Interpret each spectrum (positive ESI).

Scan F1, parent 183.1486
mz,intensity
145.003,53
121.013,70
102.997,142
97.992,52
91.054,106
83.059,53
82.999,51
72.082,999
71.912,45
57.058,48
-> Likely formula C10H18N2O ([M+H]+, ion C10H19N2O+). Retention 207 s.
Peak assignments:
72.082 C4H10N+
83.059 C4H7N2+
91.054 C7H7+ loss of C3H12N2O

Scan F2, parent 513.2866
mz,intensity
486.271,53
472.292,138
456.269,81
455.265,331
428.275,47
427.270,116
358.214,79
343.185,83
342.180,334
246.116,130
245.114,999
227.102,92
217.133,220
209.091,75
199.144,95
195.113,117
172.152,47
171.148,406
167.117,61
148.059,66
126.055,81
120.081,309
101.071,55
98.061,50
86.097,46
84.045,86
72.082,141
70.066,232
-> Low-mass fragments fit 120.081 C8H10N+, 101.071 C4H9N2O+, 84.045 C4H6NO+, 72.082 C4H10N+, 70.066 C4H8N+. Commonly read as 120.081 (phenylalanine immonium), 70.066 (proline immonium), though other structures fit. Formula: undetermined. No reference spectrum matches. Retention 209 s.

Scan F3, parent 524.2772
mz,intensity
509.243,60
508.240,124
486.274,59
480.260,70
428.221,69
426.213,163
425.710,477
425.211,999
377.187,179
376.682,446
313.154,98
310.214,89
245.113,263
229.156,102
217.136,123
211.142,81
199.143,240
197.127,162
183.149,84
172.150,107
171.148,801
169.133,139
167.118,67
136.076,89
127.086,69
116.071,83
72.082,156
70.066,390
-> Low-mass fragments fit 167.118 C9H15N2O+, 136.076 C8H10NO+, 116.071 C5H10NO2+, 70.066 C4H8N+. Commonly read as 70.066 (proline immonium), though other structures fit. Formula: undetermined. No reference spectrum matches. Retention 210 s.

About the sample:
MS platform: impact
Preparation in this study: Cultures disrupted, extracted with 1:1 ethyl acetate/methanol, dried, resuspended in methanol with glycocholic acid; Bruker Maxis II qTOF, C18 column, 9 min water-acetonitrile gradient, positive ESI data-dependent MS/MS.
Time: 72 h
Setting: static 24-well plate, 37 C
Medium: LB
Run type: medium control
Title: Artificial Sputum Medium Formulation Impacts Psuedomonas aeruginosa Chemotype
